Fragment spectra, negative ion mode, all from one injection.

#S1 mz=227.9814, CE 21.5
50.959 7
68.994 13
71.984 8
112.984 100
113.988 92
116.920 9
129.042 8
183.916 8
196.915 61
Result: Likely inorganic or metal-containing ion. RT = 1620 s

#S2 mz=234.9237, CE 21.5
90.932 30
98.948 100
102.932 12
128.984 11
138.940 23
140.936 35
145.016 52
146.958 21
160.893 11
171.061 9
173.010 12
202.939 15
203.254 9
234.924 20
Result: Likely inorganic or metal-containing ion. RT = 1622 s

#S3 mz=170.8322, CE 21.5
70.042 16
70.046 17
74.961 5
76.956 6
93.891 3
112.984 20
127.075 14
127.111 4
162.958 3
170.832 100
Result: Likely inorganic or metal-containing ion. A better scan would help confirm this. RT = 1624 s

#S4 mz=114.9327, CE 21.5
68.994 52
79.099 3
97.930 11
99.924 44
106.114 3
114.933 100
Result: Likely inorganic or metal-containing ion. A better scan would help confirm this. The spectrum may be mixed. RT = 1617 s

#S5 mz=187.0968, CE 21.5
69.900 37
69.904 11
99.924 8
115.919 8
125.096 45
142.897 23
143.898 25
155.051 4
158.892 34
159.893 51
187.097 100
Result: Likely inorganic or metal-containing ion. A better scan would help confirm this. RT = 1623 s

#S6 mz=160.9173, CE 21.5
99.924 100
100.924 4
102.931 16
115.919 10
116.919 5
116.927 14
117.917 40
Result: Likely inorganic or metal-containing ion. The spectrum may be mixed. RT = 1617 s

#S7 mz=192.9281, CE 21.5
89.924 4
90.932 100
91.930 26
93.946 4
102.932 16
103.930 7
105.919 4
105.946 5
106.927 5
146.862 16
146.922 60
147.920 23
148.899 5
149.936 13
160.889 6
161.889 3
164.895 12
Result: Likely inorganic or metal-containing ion. RT = 1622 s

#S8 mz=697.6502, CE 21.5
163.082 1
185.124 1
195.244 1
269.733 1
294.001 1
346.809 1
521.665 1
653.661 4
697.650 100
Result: Tentative composition C47H85O3-. A better scan would help confirm this. RT = 1619 s

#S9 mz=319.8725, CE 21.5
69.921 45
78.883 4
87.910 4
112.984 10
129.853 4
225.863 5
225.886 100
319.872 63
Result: Likely inorganic or metal-containing ion. RT = 1619 s

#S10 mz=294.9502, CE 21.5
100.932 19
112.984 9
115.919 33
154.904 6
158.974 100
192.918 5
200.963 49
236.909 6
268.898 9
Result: Likely inorganic or metal-containing ion. RT = 1622 s

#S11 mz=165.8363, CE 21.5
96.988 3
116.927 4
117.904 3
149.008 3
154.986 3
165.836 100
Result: Likely inorganic or metal-containing ion. RT = 1624 s

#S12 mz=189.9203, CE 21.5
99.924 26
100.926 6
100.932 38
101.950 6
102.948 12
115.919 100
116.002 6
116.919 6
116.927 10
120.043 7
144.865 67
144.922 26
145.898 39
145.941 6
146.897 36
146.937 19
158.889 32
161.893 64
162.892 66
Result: Likely inorganic or metal-containing ion. RT = 1624 s

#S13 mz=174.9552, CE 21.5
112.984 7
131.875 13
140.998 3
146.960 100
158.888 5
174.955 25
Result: Likely inorganic or metal-containing ion. RT = 1623 s

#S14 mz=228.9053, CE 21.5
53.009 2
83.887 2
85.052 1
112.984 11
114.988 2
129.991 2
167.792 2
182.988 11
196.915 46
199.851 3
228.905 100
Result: Likely inorganic or metal-containing ion. RT = 1618 s

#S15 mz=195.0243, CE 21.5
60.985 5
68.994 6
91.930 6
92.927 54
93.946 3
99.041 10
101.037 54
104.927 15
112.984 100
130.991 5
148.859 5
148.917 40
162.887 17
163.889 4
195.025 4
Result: Likely inorganic or metal-containing ion. The spectrum may be mixed. RT = 1622 s

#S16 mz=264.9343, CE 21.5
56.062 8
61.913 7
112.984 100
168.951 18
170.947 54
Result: Likely inorganic or metal-containing ion. RT = 1623 s

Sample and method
Organism or sample type: Solanum lycopersicum
Instrument: Thermo Q Exactive Plus Orbitrap
Preparation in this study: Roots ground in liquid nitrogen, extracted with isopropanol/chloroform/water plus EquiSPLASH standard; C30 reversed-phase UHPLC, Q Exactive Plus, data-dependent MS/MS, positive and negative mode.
This injection: strain: Moneymaker; material: roots; treatment: control (no waterlogging); method: C30 reversed phase, negative mode; extract: isopropanol/chloroform/methanol lipid extraction
Data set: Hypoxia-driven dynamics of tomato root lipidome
